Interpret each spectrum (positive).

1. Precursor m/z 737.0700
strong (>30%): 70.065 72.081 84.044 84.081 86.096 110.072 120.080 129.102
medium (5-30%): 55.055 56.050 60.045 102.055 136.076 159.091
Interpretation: Small ions: 159.091 C10H11N2+, 136.076 C8H10NO+, 129.102 C6H13N2O+, 120.080 C8H10N+, 110.072 C5H8N3+, 102.055 C4H8NO2+, 86.096 C5H12N+, 84.081 C5H10N+, 84.044 C4H6NO+, 72.081 C4H10N+, 70.065 C4H8N+, 60.045 C2H6NO+, 56.050 C3H6N+, 55.055 C4H7+. Commonly read as 136.076 (tyrosine immonium), 120.080 (phenylalanine immonium), 110.072 (histidine immonium), though other structures fit. No formula scored well. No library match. RT = 4.9 min

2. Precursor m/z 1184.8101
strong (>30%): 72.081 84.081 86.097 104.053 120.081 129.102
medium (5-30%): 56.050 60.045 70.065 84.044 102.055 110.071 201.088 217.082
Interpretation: Small ions: 129.102 C6H13N2O+, 120.081 C8H10N+, 110.071 C5H8N3+, 102.055 C4H8NO2+, 86.097 C5H12N+, 84.081 C5H10N+, 84.044 C4H6NO+, 72.081 C4H10N+, 70.065 C4H8N+, 60.045 C2H6NO+, 56.050 C3H6N+. Commonly read as 120.081 (phenylalanine immonium), 86.097 (leucine or isoleucine immonium), 84.081 (lysine or pipecolate immonium), though other structures fit. No formula scored well. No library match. RT = 5.1 min

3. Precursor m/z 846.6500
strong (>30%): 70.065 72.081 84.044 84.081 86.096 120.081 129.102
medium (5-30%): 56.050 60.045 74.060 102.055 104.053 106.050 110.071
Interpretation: Small ions: 129.102 C6H13N2O+, 120.081 C8H10N+, 110.071 C5H8N3+, 106.050 C3H8NO3+, 102.055 C4H8NO2+, 86.096 C5H12N+, 84.081 C5H10N+, 84.044 C4H6NO+, 74.060 C3H8NO+, 72.081 C4H10N+, 70.065 C4H8N+, 60.045 C2H6NO+, 56.050 C3H6N+. Commonly read as 120.081 (phenylalanine immonium), 110.071 (histidine immonium), 86.096 (leucine or isoleucine immonium), though other structures fit. No formula scored well. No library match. RT = 5.5 min

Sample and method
Species: Mus musculus
MS platform: Q Exactive
Preparation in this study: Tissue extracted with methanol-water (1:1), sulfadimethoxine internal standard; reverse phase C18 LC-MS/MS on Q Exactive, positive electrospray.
Extract: methanol-water (1:1)
Method: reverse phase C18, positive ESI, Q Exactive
Data set: ABX 3D Mouse Plates 1-16
